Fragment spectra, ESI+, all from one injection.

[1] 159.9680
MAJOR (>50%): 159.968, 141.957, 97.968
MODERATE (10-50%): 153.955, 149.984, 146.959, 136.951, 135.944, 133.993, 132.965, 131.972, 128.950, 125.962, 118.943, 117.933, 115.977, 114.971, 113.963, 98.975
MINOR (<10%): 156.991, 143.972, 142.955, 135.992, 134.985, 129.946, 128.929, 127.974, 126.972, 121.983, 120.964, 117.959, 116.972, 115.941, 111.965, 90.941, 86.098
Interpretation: Reads as inorganic or metal-containing ion. Estimated probability 0.80. Retention 14.9 min.

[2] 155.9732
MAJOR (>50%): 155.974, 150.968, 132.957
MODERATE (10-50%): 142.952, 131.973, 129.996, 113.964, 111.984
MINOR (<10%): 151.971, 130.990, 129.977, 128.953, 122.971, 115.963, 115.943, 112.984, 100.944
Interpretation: Reads as inorganic or metal-containing ion. Estimated probability 0.80. Retention 14.9 min.

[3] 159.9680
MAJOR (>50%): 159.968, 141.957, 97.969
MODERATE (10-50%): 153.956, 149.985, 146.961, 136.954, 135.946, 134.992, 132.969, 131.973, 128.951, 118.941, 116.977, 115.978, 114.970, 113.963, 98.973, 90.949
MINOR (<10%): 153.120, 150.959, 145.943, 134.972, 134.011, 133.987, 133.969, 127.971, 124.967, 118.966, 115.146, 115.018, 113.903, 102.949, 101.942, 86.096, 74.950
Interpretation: Reads as inorganic or metal-containing ion. Estimated probability 0.80. Retention 14.9 min.

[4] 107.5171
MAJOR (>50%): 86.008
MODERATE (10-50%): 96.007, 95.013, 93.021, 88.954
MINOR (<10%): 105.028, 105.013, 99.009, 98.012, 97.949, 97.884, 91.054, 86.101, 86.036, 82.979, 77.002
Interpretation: Not annotated. Retention 14.9 min.

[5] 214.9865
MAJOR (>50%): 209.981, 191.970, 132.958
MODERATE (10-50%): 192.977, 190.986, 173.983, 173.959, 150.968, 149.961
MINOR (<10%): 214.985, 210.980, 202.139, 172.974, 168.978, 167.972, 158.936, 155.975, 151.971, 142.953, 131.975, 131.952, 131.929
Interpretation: Reads as inorganic or metal-containing ion. Estimated probability 0.80. Retention 14.9 min.

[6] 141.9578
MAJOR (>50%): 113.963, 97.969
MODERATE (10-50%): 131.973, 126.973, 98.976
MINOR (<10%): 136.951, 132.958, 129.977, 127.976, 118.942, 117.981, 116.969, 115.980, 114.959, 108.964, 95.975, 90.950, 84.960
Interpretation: Reads as inorganic or metal-containing ion. Estimated probability 0.80. Retention 15.0 min.

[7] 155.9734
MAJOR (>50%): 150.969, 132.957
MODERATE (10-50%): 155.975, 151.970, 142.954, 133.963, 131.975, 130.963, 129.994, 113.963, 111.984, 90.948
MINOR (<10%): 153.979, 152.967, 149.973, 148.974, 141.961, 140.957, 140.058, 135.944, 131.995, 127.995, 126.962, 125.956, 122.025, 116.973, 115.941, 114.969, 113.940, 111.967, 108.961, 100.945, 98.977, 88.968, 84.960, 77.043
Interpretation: Reads as inorganic or metal-containing ion. Estimated probability 0.80. Retention 15.0 min.

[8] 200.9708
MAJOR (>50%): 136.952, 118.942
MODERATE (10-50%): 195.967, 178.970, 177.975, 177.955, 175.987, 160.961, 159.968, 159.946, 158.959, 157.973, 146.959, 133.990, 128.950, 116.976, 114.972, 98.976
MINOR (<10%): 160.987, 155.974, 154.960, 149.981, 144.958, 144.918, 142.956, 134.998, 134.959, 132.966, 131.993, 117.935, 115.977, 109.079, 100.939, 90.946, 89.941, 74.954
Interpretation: Reads as inorganic or metal-containing ion. Estimated probability 0.80. Retention 15.0 min.

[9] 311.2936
MAJOR (>50%): 265.251 [C18H33O+ (C2H6O lost)], 247.239 [C18H31+ (C2H8O2 lost)]
MODERATE (10-50%): 309.131, 284.916, 267.892, 266.911, 264.243, 263.238 [C18H31O+ (C2H8O lost)], 248.900, 248.246, 246.227, 245.227 [C18H29+ (C2H10O2 lost)], 230.893, 191.176, 177.163, 167.142 [C11H19O+], 165.162 [C12H21+], 163.149 [C12H19+], 153.124, 149.127, 139.113 [C9H15O+], 137.128, 135.116 [C10H15+], 125.132 [C9H17+], 123.115, 121.098, 111.115 [C8H15+], 111.079 [C7H11O+], 109.100 [C8H13+], 101.059 [C5H9O2+], 97.103, 95.084 [C7H11+], 85.101 [C6H13+], 83.084 [C6H11+], 81.072, 79.055 [C6H7+]
Interpretation: Probably FA 18:1 ethyl ester, C20H38O2, as [M+H]+. Estimated probability 0.89. Retention 15.0 min.

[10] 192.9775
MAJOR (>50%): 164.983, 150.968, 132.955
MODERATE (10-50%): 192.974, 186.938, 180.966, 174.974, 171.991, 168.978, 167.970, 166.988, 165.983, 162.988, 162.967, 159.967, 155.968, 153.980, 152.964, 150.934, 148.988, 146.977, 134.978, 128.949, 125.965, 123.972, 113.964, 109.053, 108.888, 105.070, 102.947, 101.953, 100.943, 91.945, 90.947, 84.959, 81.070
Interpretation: Losses from the precursor: CO to 164.983, CH2O to 162.967, C2H2O to 150.968, CO2 to 148.988. Retention 15.0 min.

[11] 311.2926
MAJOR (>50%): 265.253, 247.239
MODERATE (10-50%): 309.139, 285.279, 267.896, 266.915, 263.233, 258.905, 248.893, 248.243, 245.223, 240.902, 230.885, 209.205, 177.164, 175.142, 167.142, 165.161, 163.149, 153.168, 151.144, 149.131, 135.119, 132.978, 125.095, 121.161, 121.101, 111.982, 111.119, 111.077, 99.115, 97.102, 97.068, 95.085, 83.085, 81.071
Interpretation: C20H39O2+; most likely C20H38O2 as [M+H]+. No structure assigned. Retention 15.0 min.

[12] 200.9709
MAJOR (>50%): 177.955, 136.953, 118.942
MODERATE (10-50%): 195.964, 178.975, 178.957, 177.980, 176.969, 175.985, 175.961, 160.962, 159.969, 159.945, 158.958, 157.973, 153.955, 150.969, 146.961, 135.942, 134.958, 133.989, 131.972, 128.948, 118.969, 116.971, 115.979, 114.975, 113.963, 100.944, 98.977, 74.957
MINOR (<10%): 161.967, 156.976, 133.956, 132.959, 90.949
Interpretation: Reads as inorganic or metal-containing ion. Estimated probability 0.80. Retention 15.0 min.

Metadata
Organism: Mus musculus
MS platform: maXis
Preparation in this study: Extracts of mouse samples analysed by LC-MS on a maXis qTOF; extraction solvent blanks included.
Sample: model: MUP-uPA; genotype: wild type
Study: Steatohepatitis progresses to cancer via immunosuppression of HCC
